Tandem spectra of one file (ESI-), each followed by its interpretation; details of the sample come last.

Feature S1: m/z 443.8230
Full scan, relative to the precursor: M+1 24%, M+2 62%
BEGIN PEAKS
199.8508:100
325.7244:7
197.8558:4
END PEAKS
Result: Likely inorganic or metal-containing ion. Estimated probability 0.80. RT = 1.6 min Energy setting: 30.

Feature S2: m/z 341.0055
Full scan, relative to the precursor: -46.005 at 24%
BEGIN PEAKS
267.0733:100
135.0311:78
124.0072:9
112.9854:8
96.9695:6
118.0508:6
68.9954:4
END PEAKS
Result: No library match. No confident formula. RT = 2.0 min Energy setting: 30.

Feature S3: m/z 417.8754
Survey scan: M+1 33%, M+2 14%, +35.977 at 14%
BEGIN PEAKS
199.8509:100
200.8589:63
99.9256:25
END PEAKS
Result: Likely inorganic or metal-containing ion. Estimated probability 0.80. RT = 1.6 min Energy setting: 30.

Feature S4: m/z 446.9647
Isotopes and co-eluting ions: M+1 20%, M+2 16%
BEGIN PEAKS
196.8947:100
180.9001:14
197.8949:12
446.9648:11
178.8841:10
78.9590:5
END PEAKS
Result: Likely inorganic or metal-containing ion. Estimated probability 0.80. RT = 1.8 min Energy setting: 30.

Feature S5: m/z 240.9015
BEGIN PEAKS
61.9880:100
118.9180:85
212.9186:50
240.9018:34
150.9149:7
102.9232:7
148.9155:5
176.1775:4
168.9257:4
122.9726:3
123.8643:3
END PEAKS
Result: Likely inorganic or metal-containing ion. Estimated probability 0.80. RT = 0.0 min Energy setting: 30.

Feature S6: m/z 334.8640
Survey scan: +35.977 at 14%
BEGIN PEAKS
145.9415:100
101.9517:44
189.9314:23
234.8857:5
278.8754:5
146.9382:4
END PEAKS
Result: Likely inorganic or metal-containing ion. Estimated probability 0.80. RT = 0.0 min Energy setting: 30.

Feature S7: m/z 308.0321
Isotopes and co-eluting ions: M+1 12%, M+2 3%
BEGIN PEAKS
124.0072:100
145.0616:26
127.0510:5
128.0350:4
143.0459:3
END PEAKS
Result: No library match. No confident formula. RT = 1.9 min Energy setting: 30.

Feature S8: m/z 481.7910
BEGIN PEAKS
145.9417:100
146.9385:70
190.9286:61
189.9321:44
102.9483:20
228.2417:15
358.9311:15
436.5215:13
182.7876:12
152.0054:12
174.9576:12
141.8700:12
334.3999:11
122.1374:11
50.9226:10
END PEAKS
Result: Likely inorganic or metal-containing ion. Estimated probability 0.65. RT = 0.0 min Energy setting: 30.

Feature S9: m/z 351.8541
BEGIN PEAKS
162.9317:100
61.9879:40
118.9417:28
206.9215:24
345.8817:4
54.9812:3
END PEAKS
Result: Likely inorganic or metal-containing ion. Estimated probability 0.65. RT = 0.0 min Energy setting: 30.

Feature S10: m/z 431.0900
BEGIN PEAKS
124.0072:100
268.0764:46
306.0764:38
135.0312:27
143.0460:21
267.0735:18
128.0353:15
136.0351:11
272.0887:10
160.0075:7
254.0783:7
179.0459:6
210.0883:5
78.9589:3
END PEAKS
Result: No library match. No confident formula. RT = 2.0 min Energy setting: 30.

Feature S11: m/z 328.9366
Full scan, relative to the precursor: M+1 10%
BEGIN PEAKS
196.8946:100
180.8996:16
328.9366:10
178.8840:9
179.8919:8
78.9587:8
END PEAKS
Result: Likely inorganic or metal-containing ion. Estimated probability 0.80. RT = 1.9 min Energy setting: 30.

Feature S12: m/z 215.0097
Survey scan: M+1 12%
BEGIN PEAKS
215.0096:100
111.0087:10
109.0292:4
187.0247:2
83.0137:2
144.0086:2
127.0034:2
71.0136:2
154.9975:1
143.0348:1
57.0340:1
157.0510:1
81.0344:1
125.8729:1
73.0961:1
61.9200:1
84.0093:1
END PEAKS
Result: Best ion formula, uncertain: C10H3N2O4-. RT = 1.6 min Energy setting: 30.

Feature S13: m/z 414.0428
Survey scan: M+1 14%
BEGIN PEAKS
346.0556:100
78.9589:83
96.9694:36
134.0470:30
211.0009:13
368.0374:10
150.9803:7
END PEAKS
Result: Best ion formula, uncertain: C11H14N5NaO9P-. This ion alone may not settle the call. Estimated probability 0.75. RT = 1.9 min Energy setting: 30.
Peak formulas, by exact mass: 368.0374 C10H12N5NaO7P-; 346.0556 C10H13N5O7P-; 150.9803 C3H4O5P-; 96.9694 H2O4P-; 78.9589 O3P-

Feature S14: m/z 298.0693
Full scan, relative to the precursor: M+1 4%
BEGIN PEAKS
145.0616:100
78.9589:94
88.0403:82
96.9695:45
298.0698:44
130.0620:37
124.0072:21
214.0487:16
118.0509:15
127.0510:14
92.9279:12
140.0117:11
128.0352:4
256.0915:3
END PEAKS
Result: C9H17NO8P-; most likely C9H18NO8P as [M-H]-. No structure assigned. Estimated probability 0.81. RT = 1.9 min Energy setting: 30.
Candidates for C9H18NO8P [M-H]-, with the chance of each: Phosphopantothenic acid, CC(C)(COP(=O)(O)O)C(O)C(=O)NCCC(=O)O 0.32; CC(=O)OCC(COP(=O)(O)OCCN)OC(C)=O 0.04; not listed 0.64
Peak formulas, by exact mass: 298.0698 C9H17NO8P- (precursor); 214.0487 C5H13NO6P-; 140.0117 C2H7NO4P-; 118.0509 C4H8NO3-; 96.9695 H2O4P-; 88.0403 C3H6NO2-; 78.9589 O3P-

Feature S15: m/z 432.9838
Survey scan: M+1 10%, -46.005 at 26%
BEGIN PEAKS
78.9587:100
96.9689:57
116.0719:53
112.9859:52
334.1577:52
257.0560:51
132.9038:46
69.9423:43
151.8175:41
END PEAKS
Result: Likely inorganic or metal-containing ion. Estimated probability 0.65. RT = 1.9 min Energy setting: 30.

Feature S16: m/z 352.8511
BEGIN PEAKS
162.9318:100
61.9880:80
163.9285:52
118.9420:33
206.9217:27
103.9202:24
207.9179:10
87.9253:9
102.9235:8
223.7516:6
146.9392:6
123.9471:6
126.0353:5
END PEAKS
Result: Likely inorganic or metal-containing ion. Estimated probability 0.65. RT = 0.0 min Energy setting: 30.

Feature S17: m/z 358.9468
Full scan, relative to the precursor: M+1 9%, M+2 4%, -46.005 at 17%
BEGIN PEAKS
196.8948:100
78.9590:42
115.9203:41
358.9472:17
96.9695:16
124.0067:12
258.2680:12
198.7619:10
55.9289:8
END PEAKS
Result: Likely inorganic or metal-containing ion. Estimated probability 0.65. RT = 1.9 min Energy setting: 30.

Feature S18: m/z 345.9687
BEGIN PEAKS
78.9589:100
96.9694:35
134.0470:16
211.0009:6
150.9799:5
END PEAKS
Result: Likely inorganic or metal-containing ion. Estimated probability 0.80. The spectrum may be mixed. RT = 1.9 min Energy setting: 30.

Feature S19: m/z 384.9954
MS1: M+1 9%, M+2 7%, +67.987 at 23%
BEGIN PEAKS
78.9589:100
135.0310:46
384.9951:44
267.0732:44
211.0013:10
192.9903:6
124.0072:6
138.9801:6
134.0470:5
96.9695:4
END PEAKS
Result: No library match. No confident formula. RT = 1.9 min Energy setting: 30.

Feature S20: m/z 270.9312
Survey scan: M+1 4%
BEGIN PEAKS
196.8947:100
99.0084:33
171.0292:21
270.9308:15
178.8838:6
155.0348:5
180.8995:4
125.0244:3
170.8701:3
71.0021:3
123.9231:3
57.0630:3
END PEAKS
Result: Likely inorganic or metal-containing ion. Estimated probability 0.80. RT = 1.9 min Energy setting: 30.

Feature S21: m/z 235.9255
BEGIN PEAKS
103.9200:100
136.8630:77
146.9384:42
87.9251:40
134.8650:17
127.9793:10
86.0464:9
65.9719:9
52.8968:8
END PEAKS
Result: Likely inorganic or metal-containing ion. Estimated probability 0.65. RT = 0.1 min Energy setting: 30.

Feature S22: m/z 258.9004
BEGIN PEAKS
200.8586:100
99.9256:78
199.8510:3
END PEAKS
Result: Likely inorganic or metal-containing ion. Estimated probability 0.80. RT = 1.7 min Energy setting: 30.

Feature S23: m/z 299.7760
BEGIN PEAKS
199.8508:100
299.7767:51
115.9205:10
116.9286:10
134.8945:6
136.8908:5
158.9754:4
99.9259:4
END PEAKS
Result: Likely inorganic or metal-containing ion. Estimated probability 0.80. RT = 1.6 min Energy setting: 30.

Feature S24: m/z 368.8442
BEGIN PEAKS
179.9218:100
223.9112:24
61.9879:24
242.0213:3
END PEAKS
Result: Likely inorganic or metal-containing ion. Estimated probability 0.65. RT = 0.0 min Energy setting: 30.

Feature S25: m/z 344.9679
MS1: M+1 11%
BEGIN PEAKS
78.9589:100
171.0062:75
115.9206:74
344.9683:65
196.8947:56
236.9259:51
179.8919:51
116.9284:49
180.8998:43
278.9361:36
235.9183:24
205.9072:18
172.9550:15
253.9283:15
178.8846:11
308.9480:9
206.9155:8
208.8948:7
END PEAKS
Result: Likely inorganic or metal-containing ion. Estimated probability 0.80. RT = 1.8 min Energy setting: 30.

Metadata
Acquired on: Thermo Q Exactive Orbitrap
Sample metadata: method: negative mode; run type: pooled QC; sample source: Heart; material: Heart; chromatography: Reversed phase; Imtakt Cadenza CD-C18 (150 x 2.1mm, 3um); treatment: Control Diet
Project: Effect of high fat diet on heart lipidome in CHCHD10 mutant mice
